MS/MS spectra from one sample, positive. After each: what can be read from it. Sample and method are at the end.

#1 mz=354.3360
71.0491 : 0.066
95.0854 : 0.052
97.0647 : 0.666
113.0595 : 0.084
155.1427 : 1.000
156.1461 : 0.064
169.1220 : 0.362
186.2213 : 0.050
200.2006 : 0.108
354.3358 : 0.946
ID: Best ion formula, uncertain: C22H44NO2+. Confidence 0.80. Retention time: 332 s.
Peak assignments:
- 71.0491 C4H7O+
- 95.0854 C7H11+
- 97.0647 C6H9O+
- 113.0595 C6H9O2+
- 155.1427 C10H19O+
- 169.1220 C10H17O2+
- 186.2213 C12H28N+
- 200.2006 C12H26NO+
- 354.3358 C22H44NO2+ precursor

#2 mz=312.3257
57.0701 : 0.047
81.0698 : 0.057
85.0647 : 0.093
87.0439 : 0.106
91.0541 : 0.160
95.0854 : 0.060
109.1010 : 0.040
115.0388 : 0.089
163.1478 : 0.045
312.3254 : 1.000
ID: Best ion formula, uncertain: C20H42NO+. This scan alone may not settle the call. Confidence 0.88. Retention time: 334 s.
Peak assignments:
- 57.0701 C4H9+
- 81.0698 C6H9+
- 85.0647 C5H9O+
- 95.0854 C7H11+
- 109.1010 C8H13+
- 163.1478 C12H19+
- 312.3254 C20H42NO+ precursor

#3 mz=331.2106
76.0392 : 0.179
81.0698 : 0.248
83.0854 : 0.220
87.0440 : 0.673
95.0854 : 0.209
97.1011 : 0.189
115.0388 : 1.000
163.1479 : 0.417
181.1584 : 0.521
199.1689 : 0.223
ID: Ion C17H31O6+, likely [M+H]+ of C17H30O6; structure open. Confidence 0.79. Retention time: 335 s.
Peak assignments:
- 81.0698 C6H9+
- 83.0854 C6H11+
- 87.0440 C4H7O2+
- 95.0854 C7H11+
- 97.1011 C7H13+
- 115.0388 C5H7O3+
- 163.1479 C12H19+
- 181.1584 C12H21O+
- 199.1689 C12H23O2+

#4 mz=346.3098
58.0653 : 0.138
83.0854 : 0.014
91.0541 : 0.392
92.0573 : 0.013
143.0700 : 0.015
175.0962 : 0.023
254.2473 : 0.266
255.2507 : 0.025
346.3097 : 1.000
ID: [M]+ of C23H40NO; probably CC(=O)CCCCCCCCCCCC[N+](C)(C)Cc1ccccc1 or a near isomer. Likely class: Benzene and substituted derivatives. Confidence 0.70. Retention time: 337 s.
Possible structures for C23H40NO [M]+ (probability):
- CC(=O)CCCCCCCCCCCC[N+](C)(C)Cc1ccccc1: 0.70
- something else: 0.30
Peak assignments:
- 58.0653 C3H8N+
- 91.0541 C7H7+
- 254.2473 C16H32NO+ (loss of C7H8)
- 346.3097 C23H40NO+ precursor

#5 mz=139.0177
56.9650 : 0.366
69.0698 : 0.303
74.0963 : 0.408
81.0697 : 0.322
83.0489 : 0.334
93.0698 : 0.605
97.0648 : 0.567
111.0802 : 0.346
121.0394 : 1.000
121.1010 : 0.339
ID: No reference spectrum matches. Formula: undetermined. Retention time: 339 s.

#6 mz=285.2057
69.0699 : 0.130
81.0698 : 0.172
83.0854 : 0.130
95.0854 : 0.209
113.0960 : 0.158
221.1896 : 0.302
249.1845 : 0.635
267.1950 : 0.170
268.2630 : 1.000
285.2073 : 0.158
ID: The ion is C16H29O4+. Confidence 1.00. Retention time: 339 s.
Peak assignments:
- 69.0699 C5H9+
- 81.0698 C6H9+
- 83.0854 C6H11+
- 95.0854 C7H11+
- 113.0960 C7H13O+
- 221.1896 C15H25O+ (loss of CH2O2 + H2O)
- 249.1845 C16H25O2+ (loss of 2 H2O)
- 267.1950 C16H27O3+ (loss of H2O)
- 285.2073 C16H29O4+ precursor

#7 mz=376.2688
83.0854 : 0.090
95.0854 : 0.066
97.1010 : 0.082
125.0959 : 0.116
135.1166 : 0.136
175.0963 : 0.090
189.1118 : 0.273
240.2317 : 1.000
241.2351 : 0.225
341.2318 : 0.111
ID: Best ion formula, uncertain: C19H38NO6+. Confidence 0.81. Retention time: 350 s.
Peak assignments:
- 83.0854 C6H11+
- 95.0854 C7H11+
- 97.1010 C7H13+
- 125.0959 C8H13O+
- 135.1166 C10H15+
- 175.0963 C8H15O4+
- 189.1118 C9H17O4+
- 240.2317 C15H30NO+
- 341.2318 C19H33O5+ (loss of H2O + NH3)

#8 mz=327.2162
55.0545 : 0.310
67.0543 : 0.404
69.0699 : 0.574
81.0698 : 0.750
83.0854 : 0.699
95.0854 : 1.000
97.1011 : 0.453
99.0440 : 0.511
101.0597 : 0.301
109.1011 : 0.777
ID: Best ion formula, uncertain: C18H31O5+. Confidence 0.82. Retention time: 354 s.
Peak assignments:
- 55.0545 C4H7+
- 67.0543 C5H7+
- 69.0699 C5H9+
- 81.0698 C6H9+
- 83.0854 C6H11+
- 95.0854 C7H11+
- 97.1011 C7H13+
- 99.0440 C5H7O2+
- 101.0597 C5H9O2+
- 109.1011 C8H13+

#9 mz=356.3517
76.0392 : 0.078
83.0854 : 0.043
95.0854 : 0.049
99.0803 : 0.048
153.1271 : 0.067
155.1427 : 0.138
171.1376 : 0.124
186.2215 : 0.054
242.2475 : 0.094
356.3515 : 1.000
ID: Best ion formula, uncertain: C22H46NO2+. Likely class: Fatty Acyls. This scan alone may not settle the call. Confidence 0.88. Retention time: 355 s.
Possible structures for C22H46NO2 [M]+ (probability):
- CCCCCCCCCC[N+](C)(C)CCCCCCCCCC(=O)O (in silico): 0.09
- something else: 0.91
Peak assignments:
- 76.0392 C2H6NO2+
- 83.0854 C6H11+
- 95.0854 C7H11+
- 99.0803 C6H11O+
- 153.1271 C10H17O+
- 155.1427 C10H19O+
- 171.1376 C10H19O2+
- 186.2215 C12H28N+
- 242.2475 C15H32NO+
- 356.3515 C22H46NO2+ precursor

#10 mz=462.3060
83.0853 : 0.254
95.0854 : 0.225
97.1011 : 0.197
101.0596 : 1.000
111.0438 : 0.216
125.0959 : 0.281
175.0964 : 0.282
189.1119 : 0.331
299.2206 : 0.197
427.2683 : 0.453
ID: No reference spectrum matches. Candidate ion formulas, none certain: C23H44NO8+ 0.78. If right, neutral C23H40O8, [M+NH4]+. Under C23H44NO8+: peaks explained: 427.2683 C23H39O7+, 299.2206 C17H31O4+, 189.1119 C9H17O4+, 175.0964 C8H15O4+, 125.0959 C8H13O+, 111.0438 C6H7O2+, 101.0596 C5H9O2+, 97.1011 C7H13+, 95.0854 C7H11+, 83.0853 C6H11+. Precursor loses H2O + NH3 to 427.2683. Retention time: 356 s.

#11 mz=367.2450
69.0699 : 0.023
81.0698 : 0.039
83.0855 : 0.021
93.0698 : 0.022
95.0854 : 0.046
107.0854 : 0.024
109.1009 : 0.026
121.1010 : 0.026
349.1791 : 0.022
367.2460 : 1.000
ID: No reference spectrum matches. Formula: undetermined. Small ions: 121.1010 C9H13+, 109.1009 C8H13+, 107.0854 C8H11+, 95.0854 C7H11+, 93.0698 C7H9+, 83.0855 C6H11+, 81.0698 C6H9+, 69.0699 C5H9+. Retention time: 364 s.

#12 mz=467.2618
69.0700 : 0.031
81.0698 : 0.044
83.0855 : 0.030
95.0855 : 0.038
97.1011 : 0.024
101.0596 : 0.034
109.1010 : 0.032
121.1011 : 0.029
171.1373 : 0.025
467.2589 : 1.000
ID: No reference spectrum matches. Candidate ion formulas, none certain: C25H39O8+ 0.15. Small ions: 121.1011 C9H13+, 109.1010 C8H13+, 101.0596 C5H9O2+, 97.1011 C7H13+, 95.0855 C7H11+, 83.0855 C6H11+, 81.0698 C6H9+, 69.0700 C5H9+. Retention time: 364 s.

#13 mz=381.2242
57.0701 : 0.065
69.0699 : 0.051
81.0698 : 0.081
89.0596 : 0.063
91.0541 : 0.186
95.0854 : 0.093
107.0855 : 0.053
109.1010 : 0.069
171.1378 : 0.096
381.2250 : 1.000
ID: Best ion formula, uncertain: C19H34NaO6+. Another ion of the same compound would help confirm this. Confidence 0.72. Retention time: 364 s.
Peak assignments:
- 57.0701 C4H9+
- 69.0699 C5H9+
- 81.0698 C6H9+
- 89.0596 C4H9O2+
- 91.0541 C7H7+
- 95.0854 C7H11+
- 107.0855 C8H11+
- 109.1010 C8H13+
- 171.1378 C10H19O2+
- 381.2250 C19H34NaO6+ precursor

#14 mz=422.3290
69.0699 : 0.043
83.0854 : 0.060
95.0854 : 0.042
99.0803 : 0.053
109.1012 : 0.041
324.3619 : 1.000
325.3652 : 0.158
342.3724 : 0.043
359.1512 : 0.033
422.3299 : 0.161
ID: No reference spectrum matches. Candidate ion formulas, none certain: C22H48NO4S+ 0.12. Small ions: 99.0803 C6H11O+, 83.0854 C6H11+. Retention time: 367 s.

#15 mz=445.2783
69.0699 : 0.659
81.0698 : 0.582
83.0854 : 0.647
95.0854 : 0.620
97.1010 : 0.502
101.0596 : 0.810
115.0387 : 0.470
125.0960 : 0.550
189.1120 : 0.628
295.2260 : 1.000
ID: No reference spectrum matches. Formula: undetermined. Small ions: 125.0960 C8H13O+, 115.0387 C5H7O3+, 101.0596 C5H9O2+, 97.1010 C7H13+, 95.0854 C7H11+, 83.0854 C6H11+, 81.0698 C6H9+, 69.0699 C5H9+. Retention time: 369 s.

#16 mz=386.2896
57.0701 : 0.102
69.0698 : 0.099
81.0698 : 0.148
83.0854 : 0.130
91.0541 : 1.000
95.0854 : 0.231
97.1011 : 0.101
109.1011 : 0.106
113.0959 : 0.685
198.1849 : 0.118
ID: Ion C21H40NO5+, likely [M+H]+ of C21H39NO5; structure open. This scan alone may not settle the call. Confidence 0.77. Retention time: 376 s.
Peak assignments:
- 57.0701 C4H9+
- 69.0698 C5H9+
- 81.0698 C6H9+
- 83.0854 C6H11+
- 91.0541 C7H7+
- 95.0854 C7H11+
- 97.1011 C7H13+
- 109.1011 C8H13+
- 113.0959 C7H13O+
- 198.1849 C12H24NO+

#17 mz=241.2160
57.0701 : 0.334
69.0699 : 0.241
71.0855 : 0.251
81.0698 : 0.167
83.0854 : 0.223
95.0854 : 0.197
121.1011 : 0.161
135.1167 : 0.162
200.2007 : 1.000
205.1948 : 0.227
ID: The ion is C15H29O2+. Confidence 1.00. Retention time: 377 s.
Peak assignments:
- 57.0701 C4H9+
- 69.0699 C5H9+
- 71.0855 C5H11+
- 81.0698 C6H9+
- 83.0854 C6H11+
- 95.0854 C7H11+
- 121.1011 C9H13+
- 205.1948 C15H25+ (loss of 2 H2O)

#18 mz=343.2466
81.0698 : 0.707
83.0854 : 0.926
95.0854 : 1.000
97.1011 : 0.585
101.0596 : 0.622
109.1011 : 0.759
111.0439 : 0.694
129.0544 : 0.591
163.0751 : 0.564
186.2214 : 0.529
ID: Best ion formula, uncertain: C19H35O5+. This scan alone may not settle the call. Confidence 0.83. Retention time: 377 s.
Peak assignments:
- 81.0698 C6H9+
- 83.0854 C6H11+
- 95.0854 C7H11+
- 97.1011 C7H13+
- 101.0596 C5H9O2+
- 109.1011 C8H13+
- 111.0439 C6H7O2+
- 129.0544 C6H9O3+
- 163.0751 C10H11O2+

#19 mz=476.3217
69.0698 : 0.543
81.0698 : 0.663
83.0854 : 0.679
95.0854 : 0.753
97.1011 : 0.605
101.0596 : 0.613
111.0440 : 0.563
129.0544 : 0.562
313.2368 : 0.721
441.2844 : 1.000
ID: Ion C24H46NO8+, likely [M+NH4]+ of C24H42O8; structure open. Confidence 0.79. Retention time: 382 s.
Possible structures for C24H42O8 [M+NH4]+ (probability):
- 6-[12-(5-carboxypentanoyloxy)dodecoxy]-6-oxohexanoic acid, O=C(O)CCCCC(=O)OCCCCCCCCCCCCOC(=O)CCCCC(=O)O: 0.11
- something else: 0.89
Peak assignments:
- 69.0698 C5H9+
- 81.0698 C6H9+
- 83.0854 C6H11+
- 95.0854 C7H11+
- 97.1011 C7H13+
- 101.0596 C5H9O2+
- 111.0440 C6H7O2+
- 129.0544 C6H9O3+
- 313.2368 C18H33O4+
- 441.2844 C24H41O7+ (loss of H2O + NH3)

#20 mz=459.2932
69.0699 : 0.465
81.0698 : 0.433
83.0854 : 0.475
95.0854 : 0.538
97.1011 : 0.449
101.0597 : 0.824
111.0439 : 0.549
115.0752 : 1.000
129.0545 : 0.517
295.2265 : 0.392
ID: Ion C24H43O8+, likely [M+H]+ of C24H42O8; structure open. Confidence 0.81. Retention time: 383 s.
Possible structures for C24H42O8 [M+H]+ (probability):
- 6-[12-(5-carboxypentanoyloxy)dodecoxy]-6-oxohexanoic acid, O=C(O)CCCCC(=O)OCCCCCCCCCCCCOC(=O)CCCCC(=O)O: 0.18
- something else: 0.82
Peak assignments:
- 69.0699 C5H9+
- 81.0698 C6H9+
- 83.0854 C6H11+
- 95.0854 C7H11+
- 97.1011 C7H13+
- 101.0597 C5H9O2+
- 111.0439 C6H7O2+
- 115.0752 C6H11O2+
- 129.0545 C6H9O3+
- 295.2265 C18H31O3+

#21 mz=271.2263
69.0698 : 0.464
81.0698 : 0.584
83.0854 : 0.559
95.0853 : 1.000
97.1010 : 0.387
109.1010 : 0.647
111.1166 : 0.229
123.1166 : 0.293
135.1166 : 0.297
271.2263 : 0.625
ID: Ion C16H31O3+, likely [M+H]+ of C16H30O3; structure open. Confidence 0.90. Retention time: 385 s.
Peak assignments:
- 69.0698 C5H9+
- 81.0698 C6H9+
- 83.0854 C6H11+
- 95.0853 C7H11+
- 97.1010 C7H13+
- 109.1010 C8H13+
- 111.1166 C8H15+
- 123.1166 C9H15+
- 135.1166 C10H15+
- 271.2263 C16H31O3+ precursor

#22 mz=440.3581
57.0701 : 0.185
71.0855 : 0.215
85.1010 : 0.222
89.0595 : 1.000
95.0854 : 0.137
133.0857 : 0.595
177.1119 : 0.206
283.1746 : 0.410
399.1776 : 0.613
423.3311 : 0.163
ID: [M+NH4]+ of C22H46O7; a weak lead is CCCCCCCCCCOCCOCCOCCOCCOCCOCCO or something close to it. Likely class: Organooxygen compounds. This scan alone may not settle the call. Confidence 0.51. Retention time: 389 s.
Possible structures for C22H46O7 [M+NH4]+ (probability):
- CCCCCCCCCCOCCOCCOCCOCCOCCOCCO: 0.12
- CCCCCCCCOCC(C)OCC(C)OCCOCCOCCOCCO (in silico): 0.06
- something else: 0.82
Peak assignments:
- 57.0701 C4H9+
- 71.0855 C5H11+
- 85.1010 C6H13+
- 89.0595 C4H9O2+
- 95.0854 C7H11+
- 133.0857 C6H13O3+
- 177.1119 C8H17O4+
- 283.1746 C12H27O7+
- 423.3311 C22H47O7+ (loss of NH3)

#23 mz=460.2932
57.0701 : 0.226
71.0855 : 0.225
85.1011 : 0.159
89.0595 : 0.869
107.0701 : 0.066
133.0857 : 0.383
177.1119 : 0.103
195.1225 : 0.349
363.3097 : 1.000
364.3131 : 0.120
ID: [M+NH4]+ of C20H42O8S; a weak lead is CCCCCCCCCCCCOCCOCCOCCOCCOS(=O)(=O)O or something close to it. Likely class: Organic sulfuric acids and derivatives. Confidence 0.56. Retention time: 393 s.
Possible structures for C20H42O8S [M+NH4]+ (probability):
- CCCCCCCCCCCCOCCOCCOCCOCCOS(=O)(=O)O: 0.56
- something else: 0.44
Peak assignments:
- 57.0701 C4H9+
- 71.0855 C5H11+
- 85.1011 C6H13+
- 89.0595 C4H9O2+
- 107.0701 C4H11O3+
- 133.0857 C6H13O3+
- 177.1119 C8H17O4+
- 195.1225 C8H19O5+
- 363.3097 C20H43O5+ (loss of H3NO3S)

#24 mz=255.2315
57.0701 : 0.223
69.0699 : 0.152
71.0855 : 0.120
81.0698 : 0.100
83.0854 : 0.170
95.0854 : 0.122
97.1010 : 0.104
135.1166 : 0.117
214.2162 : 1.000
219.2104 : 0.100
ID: The ion is C16H31O2+. Likely class: Fatty Acyls. Confidence 1.00. Retention time: 397 s.
Peak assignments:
- 57.0701 C4H9+
- 69.0699 C5H9+
- 71.0855 C5H11+
- 81.0698 C6H9+
- 83.0854 C6H11+
- 95.0854 C7H11+
- 97.1010 C7H13+
- 135.1166 C10H15+
- 219.2104 C16H27+ (loss of 2 H2O)

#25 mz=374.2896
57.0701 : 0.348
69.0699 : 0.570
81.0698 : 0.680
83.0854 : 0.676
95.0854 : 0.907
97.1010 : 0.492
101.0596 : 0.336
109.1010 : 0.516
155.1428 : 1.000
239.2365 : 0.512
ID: Best ion formula, uncertain: C20H40NO5+. Confidence 0.86. Retention time: 399 s.
Peak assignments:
- 57.0701 C4H9+
- 69.0699 C5H9+
- 81.0698 C6H9+
- 83.0854 C6H11+
- 95.0854 C7H11+
- 97.1010 C7H13+
- 101.0596 C5H9O2+
- 109.1010 C8H13+
- 155.1428 C10H19O+
- 239.2365 C16H31O+

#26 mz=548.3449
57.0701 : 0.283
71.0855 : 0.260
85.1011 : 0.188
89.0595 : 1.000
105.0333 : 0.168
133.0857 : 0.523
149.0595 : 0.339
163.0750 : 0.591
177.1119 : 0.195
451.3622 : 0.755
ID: [M+NH4]+ of C24H50O10S; a weak lead is CCCCCCCCCCCCOCCOCCOCCOCCOCCOCCOS(=O)(=O)O or something close to it. Likely class: Organic sulfuric acids and derivatives. Confidence 0.57. Retention time: 400 s.
Possible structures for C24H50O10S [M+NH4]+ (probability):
- CCCCCCCCCCCCOCCOCCOCCOCCOCCOCCOS(=O)(=O)O: 0.57
- something else: 0.43
Peak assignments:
- 57.0701 C4H9+
- 71.0855 C5H11+
- 85.1011 C6H13+
- 89.0595 C4H9O2+
- 105.0333 C7H5O+
- 133.0857 C6H13O3+
- 149.0595 C9H9O2+
- 163.0750 C10H11O2+
- 177.1119 C8H17O4+
- 451.3622 C24H51O7+ (loss of H3NO3S)

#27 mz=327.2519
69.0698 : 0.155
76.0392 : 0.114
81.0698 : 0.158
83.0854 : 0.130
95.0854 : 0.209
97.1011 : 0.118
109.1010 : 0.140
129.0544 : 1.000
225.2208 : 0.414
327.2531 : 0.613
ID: Best ion formula, uncertain: C19H35O4+. This scan alone may not settle the call. Confidence 0.82. Retention time: 401 s.
Peak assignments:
- 69.0698 C5H9+
- 81.0698 C6H9+
- 83.0854 C6H11+
- 95.0854 C7H11+
- 97.1011 C7H13+
- 109.1010 C8H13+
- 129.0544 C6H9O3+
- 225.2208 C15H29O+
- 327.2531 C19H35O4+ precursor

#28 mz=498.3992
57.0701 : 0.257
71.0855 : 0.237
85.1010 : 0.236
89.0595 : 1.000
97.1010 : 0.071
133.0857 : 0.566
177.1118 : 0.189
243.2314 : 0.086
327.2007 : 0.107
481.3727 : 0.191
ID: [M+NH4]+ of C25H52O8; a weak lead is CCCCCCCCCCCOCCOCCOCCOCCOCCOCCOCCO or something close to it. Likely class: Organooxygen compounds. Confidence 0.54. Retention time: 414 s.
Possible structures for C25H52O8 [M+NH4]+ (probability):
- CCCCCCCCCCCOCCOCCOCCOCCOCCOCCOCCO: 0.54
- something else: 0.46
Peak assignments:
- 57.0701 C4H9+
- 71.0855 C5H11+
- 85.1010 C6H13+
- 89.0595 C4H9O2+
- 97.1010 C7H13+
- 133.0857 C6H13O3+
- 177.1118 C8H17O4+
- 243.2314 C15H31O2+
- 327.2007 C14H31O8+
- 481.3727 C25H53O8+ (loss of NH3)

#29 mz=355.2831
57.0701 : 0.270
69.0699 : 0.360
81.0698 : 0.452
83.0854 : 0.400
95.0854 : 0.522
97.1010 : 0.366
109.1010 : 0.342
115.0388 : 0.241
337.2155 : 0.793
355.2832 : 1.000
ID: The ion is C21H39O4+. Likely class: Fatty Acyls. Confidence 1.00. Retention time: 420 s.
Peak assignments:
- 57.0701 C4H9+
- 69.0699 C5H9+
- 81.0698 C6H9+
- 83.0854 C6H11+
- 95.0854 C7H11+
- 97.1010 C7H13+
- 109.1010 C8H13+
- 115.0388 C5H7O3+
- 355.2832 C21H39O4+ precursor

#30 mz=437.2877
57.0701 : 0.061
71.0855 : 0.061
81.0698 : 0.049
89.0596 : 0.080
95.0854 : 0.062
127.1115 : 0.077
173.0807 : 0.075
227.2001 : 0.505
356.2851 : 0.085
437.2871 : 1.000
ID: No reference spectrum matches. Formula: undetermined. Small ions: 173.0807 C8H13O4+, 127.1115 C8H15O+, 95.0854 C7H11+, 89.0596 C4H9O2+, 81.0698 C6H9+, 71.0855 C5H11+, 57.0701 C4H9+. Commonly read as 89.0596 (polyethylene glycol unit), though other structures fit. Retention time: 420 s.

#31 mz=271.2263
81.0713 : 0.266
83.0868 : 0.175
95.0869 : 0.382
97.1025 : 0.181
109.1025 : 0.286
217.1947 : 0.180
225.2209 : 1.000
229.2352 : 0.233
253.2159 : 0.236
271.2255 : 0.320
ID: The ion is C16H31O3+. This scan alone may not settle the call. Retention time: 427 s.

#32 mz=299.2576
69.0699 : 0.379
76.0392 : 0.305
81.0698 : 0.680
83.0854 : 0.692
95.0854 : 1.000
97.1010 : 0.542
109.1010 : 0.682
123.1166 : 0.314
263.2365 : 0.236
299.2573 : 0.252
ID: Ion C18H35O3+, likely [M+H]+ of C18H34O3; structure open. Likely class: Fatty Acyls. Confidence 0.82. Retention time: 428 s.
Possible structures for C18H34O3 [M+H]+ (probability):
- 9-Oxooctadecanoic acid, CCCCCCCCCC(=O)CCCCCCCC(=O)O: 0.30
- 10-Oxooctadecanoic acid, CCCCCCCCC(=O)CCCCCCCCC(=O)O: 0.05
- FA 18:1+1O, CCCCCCCCC1OC1CCCCCCCC(=O)O: 0.04
- something else: 0.61
Peak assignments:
- 69.0699 C5H9+
- 81.0698 C6H9+
- 83.0854 C6H11+
- 95.0854 C7H11+
- 97.1010 C7H13+
- 109.1010 C8H13+
- 123.1166 C9H15+
- 263.2365 C18H31O+ (loss of 2 H2O)
- 299.2573 C18H35O3+ precursor

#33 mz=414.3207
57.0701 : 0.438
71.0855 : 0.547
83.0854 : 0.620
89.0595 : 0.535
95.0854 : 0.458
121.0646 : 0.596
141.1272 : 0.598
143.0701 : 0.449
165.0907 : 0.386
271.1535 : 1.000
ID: Ion C23H44NO5+, likely [M+NH4]+ of C23H40O5; structure open. Confidence 0.84. Retention time: 428 s.
Possible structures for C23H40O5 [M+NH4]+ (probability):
- Radiclonic acid, CCC(C)CC(C)CC(CO)CC(C)C=C(C)C=C(CC(C)C(=O)O)C(=O)O: 0.07
- something else: 0.93
Peak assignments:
- 57.0701 C4H9+
- 71.0855 C5H11+
- 83.0854 C6H11+
- 95.0854 C7H11+
- 121.0646 C8H9O+
- 141.1272 C9H17O+
- 143.0701 C7H11O3+
- 165.0907 C10H13O2+
- 271.1535 C14H23O5+

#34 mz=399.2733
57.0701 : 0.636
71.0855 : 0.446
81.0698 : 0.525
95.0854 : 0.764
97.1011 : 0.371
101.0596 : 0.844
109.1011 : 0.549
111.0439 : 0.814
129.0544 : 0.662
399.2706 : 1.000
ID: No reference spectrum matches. Formula: undetermined. Small ions: 129.0544 C6H9O3+, 111.0439 C6H7O2+, 109.1011 C8H13+, 101.0596 C5H9O2+, 97.1011 C7H13+, 95.0854 C7H11+, 81.0698 C6H9+, 71.0855 C5H11+, 57.0701 C4H9+. Retention time: 432 s.

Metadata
Source given for the study: built environment
Instrument: Q Exactive
Preparation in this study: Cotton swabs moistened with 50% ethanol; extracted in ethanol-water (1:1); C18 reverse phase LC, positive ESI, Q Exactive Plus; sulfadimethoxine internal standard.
Material: metal surface swab
Setting: research building
Extract: 50% ethanol
Method: C18 positive ESI Q Exactive Plus
Surface location: stair_handrail
Project: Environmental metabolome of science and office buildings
